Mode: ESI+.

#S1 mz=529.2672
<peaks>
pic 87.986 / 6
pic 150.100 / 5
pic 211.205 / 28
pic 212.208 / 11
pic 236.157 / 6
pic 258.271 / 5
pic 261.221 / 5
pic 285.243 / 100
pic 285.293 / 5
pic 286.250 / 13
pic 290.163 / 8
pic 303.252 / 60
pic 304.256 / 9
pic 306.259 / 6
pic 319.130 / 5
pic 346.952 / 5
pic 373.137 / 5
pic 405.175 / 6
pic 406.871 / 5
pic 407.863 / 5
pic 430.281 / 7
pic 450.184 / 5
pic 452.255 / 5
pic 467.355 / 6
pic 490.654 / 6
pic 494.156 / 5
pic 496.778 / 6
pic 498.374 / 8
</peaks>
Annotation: Likely the lipid SQMG 14:0 (C23H44O11S, [M+H]+). Estimated probability 0.83. Elutes at 4.0 min.
Peaks: 211.205 = C14H27O+; 261.221 = C18H29O+; 285.243 = C17H33O3+; 303.252 = C17H35O4+; 405.175 = C15H33O10S+ (loss of C8H12O)

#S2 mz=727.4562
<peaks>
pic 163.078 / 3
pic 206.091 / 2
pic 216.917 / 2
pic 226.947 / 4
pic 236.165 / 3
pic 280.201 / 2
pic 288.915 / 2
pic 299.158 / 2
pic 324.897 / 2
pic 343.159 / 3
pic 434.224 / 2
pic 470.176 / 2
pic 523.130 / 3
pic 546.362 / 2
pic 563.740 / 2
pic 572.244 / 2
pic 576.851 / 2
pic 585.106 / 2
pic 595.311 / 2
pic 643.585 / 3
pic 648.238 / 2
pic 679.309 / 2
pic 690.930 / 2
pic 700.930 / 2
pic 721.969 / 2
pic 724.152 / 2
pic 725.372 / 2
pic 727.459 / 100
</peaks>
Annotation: Ion formula probably C38H62N4NaO8+. The selected precursor is its M+2 isotope peak. Elutes at 6.8 min.

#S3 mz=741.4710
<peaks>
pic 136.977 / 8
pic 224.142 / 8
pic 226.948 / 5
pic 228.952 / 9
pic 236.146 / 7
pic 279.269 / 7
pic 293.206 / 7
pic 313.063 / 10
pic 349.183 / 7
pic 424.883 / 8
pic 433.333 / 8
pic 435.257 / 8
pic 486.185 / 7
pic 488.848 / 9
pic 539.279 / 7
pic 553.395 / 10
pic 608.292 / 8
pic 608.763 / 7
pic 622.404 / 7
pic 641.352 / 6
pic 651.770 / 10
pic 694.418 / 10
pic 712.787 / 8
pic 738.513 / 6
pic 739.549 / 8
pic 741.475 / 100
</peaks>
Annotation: Ion formula probably C41H63N4O8+. The selected precursor is its M+2 isotope peak. Estimated probability 0.53. Elutes at 7.1 min.

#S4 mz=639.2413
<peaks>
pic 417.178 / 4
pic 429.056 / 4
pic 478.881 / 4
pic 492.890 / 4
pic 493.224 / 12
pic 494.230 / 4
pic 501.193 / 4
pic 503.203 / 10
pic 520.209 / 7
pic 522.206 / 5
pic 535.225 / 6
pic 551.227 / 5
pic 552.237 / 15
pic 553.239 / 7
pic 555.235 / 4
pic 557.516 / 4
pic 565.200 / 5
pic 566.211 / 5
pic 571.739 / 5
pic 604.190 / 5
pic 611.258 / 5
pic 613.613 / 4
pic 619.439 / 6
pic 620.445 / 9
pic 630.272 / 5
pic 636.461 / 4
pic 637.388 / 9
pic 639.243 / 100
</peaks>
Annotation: Ion formula probably C32H40NaO12+. Elutes at 7.6 min.

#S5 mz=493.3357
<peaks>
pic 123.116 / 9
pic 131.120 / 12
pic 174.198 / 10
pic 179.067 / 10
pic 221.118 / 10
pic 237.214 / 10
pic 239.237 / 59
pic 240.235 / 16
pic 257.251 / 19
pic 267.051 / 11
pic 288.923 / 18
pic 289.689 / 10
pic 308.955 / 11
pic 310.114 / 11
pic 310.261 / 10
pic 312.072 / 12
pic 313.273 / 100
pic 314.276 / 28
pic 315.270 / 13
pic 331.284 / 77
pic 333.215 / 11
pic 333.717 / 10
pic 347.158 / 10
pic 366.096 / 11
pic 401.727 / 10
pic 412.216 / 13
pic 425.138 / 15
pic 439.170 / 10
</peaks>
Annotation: Tentatively the lipid MGMG 16:0 (C25H48O9, [M+H]+). Estimated probability 0.58. Elutes at 4.9 min.
Peaks: 123.116 = C9H15+; 221.118 = C13H17O3+; 239.237 = C16H31O+; 313.273 = C19H37O3+ (loss of C6H12O6); 315.270 = C22H35O+ (loss of C3H14O8); 331.284 = C19H39O4+ (loss of C6H10O5)

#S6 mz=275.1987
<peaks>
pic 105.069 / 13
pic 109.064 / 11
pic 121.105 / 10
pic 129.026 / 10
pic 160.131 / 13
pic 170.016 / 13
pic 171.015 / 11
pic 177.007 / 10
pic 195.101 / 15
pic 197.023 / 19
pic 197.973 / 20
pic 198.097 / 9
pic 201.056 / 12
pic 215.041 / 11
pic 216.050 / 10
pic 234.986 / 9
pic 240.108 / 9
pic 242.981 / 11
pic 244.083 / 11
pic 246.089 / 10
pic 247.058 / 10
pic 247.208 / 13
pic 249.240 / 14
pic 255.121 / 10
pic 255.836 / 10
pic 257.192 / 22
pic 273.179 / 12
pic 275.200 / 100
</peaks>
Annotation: Ion formula probably C18H27O2+. Possibly formed in the source. Elutes at 4.0 min.

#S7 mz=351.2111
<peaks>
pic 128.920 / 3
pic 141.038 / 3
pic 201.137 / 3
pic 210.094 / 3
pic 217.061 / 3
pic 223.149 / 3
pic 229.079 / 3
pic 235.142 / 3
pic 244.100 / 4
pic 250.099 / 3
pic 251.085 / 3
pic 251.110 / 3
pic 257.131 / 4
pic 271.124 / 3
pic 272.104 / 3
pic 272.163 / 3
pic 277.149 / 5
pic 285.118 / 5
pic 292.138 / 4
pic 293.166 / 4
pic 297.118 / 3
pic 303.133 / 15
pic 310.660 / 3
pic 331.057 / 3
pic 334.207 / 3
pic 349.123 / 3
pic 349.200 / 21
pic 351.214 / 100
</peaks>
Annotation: Ion formula probably C18H32NaO5+. This ion alone may not settle the call. Elutes at 3.0 min.

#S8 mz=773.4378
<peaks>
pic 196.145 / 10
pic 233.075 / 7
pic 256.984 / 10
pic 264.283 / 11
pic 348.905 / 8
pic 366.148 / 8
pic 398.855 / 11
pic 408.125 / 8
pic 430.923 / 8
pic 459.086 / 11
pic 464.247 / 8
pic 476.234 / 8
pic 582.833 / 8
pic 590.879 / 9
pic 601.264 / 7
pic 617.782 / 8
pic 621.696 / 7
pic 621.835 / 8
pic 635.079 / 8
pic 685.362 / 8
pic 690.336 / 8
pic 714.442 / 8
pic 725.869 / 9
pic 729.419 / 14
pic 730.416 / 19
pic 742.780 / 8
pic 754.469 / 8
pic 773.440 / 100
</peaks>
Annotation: Ion formula probably C41H66NaO12+. A better scan would help confirm this. Elutes at 5.5 min.

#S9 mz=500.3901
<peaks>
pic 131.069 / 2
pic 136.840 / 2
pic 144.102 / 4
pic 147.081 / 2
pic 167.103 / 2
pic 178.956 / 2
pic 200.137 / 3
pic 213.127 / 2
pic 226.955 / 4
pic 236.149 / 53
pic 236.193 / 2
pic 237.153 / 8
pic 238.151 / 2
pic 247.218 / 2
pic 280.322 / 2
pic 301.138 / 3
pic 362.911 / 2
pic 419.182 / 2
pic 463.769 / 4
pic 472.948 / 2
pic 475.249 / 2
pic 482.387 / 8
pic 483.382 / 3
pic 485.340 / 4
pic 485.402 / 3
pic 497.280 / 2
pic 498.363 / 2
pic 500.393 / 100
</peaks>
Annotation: Ion formula probably C28H54NO6+. A better scan would help confirm this. Estimated probability 0.68. Elutes at 6.4 min.
Peaks: 144.102 = C7H14NO2+; 236.149 = C10H22NO5+; 482.387 = C28H52NO5+ (loss of H2O); 500.393 = C28H54NO6+ (precursor)

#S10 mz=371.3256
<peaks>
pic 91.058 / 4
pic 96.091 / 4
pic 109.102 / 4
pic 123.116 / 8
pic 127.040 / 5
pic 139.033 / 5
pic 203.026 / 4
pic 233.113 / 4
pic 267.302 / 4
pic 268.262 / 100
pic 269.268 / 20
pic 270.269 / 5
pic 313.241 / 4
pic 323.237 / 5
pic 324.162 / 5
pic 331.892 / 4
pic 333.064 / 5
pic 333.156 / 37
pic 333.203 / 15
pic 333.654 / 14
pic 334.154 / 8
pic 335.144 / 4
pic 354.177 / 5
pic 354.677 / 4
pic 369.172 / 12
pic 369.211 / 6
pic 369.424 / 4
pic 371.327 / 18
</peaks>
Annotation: Ion formula probably C21H43N2O3+. A better scan would help confirm this. Estimated probability 0.68. Elutes at 3.8 min.
Peaks: 123.116 = C9H15+; 127.040 = C6H7O3+; 267.302 = C19H39+ (loss of C2H4N2O3); 268.262 = C17H34NO+ (loss of C4H9NO2); 371.327 = C21H43N2O3+ (precursor)

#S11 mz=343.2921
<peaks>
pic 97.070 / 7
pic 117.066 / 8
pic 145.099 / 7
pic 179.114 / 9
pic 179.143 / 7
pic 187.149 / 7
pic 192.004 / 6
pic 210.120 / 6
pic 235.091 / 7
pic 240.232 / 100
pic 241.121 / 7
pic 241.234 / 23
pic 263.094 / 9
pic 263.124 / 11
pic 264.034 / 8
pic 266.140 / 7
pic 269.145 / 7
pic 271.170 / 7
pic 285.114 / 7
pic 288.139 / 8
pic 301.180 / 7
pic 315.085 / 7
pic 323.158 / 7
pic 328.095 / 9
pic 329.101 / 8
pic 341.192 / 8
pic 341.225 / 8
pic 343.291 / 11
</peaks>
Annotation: Ion formula probably C19H39N2O3+. Estimated probability 0.55. Elutes at 3.2 min.
Peaks: 117.066 = C4H9N2O2+; 179.143 = C12H19O+ (loss of C7H20N2O2); 187.149 = C14H19+ (loss of C5H20N2O3); 240.232 = C15H30NO+ (loss of C4H9NO2)

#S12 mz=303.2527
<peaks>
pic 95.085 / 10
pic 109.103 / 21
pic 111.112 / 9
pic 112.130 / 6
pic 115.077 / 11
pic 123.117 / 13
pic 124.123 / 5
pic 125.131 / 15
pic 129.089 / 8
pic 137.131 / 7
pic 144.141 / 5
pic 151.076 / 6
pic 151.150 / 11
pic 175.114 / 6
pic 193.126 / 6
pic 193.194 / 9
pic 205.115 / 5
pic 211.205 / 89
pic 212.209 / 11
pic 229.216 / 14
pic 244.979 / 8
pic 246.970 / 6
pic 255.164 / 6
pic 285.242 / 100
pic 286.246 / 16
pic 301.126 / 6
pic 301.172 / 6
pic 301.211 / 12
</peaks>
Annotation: Likely the lipid MG 14:0 (C17H34O4, [M+H]+). Estimated probability 0.85. Elutes at 3.8 min.
Peaks: 95.085 = C7H11+; 109.103 = C8H13+ (loss of C9H22O4); 115.077 = C6H11O2+ (loss of C11H24O2); 123.117 = C9H15+ (loss of C8H20O4); 125.131 = C9H17+ (loss of C8H18O4); 137.131 = C10H17+ (loss of C7H18O4); 151.150 = C11H19+ (loss of C6H16O4); 193.194 = C14H25+ (loss of C3H10O4); 211.205 = C14H27O+ (loss of C3H8O3); 229.216 = C14H29O2+ (loss of C3H6O2); 285.242 = C17H33O3+ (loss of H2O)

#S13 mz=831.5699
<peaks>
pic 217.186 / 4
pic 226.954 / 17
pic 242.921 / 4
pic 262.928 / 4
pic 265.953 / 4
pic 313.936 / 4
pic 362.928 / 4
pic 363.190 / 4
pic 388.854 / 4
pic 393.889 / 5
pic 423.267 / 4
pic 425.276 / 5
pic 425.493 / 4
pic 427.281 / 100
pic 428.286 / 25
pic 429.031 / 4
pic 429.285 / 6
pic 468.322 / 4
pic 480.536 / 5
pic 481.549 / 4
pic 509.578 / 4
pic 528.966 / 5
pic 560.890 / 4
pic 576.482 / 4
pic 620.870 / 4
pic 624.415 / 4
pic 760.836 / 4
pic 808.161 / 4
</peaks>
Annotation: Ion formula probably C50H80NaO8+. Estimated probability 0.83. Elutes at 10.4 min.

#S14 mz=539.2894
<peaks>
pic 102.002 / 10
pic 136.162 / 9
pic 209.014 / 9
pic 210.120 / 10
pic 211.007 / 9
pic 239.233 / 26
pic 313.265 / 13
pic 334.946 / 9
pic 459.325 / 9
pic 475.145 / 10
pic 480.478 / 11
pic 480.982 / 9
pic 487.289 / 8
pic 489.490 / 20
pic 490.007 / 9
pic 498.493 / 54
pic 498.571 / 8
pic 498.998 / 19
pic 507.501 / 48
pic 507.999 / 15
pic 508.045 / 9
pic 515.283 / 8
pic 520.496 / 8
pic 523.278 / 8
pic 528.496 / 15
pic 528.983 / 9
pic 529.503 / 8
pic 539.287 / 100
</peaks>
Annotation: Ion formula probably C25H47O10S+. This ion alone may not settle the call. Some main peaks are unassigned, so the spectrum may be mixed. Elutes at 5.1 min.

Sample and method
Sample origin: Cyanobacteria
Instrument: maXis
Preparation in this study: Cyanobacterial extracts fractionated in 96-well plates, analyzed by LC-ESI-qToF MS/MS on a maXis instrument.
Method: LC-ESI-qToF MS/MS, maXis
Dataset: Cyanobacteria
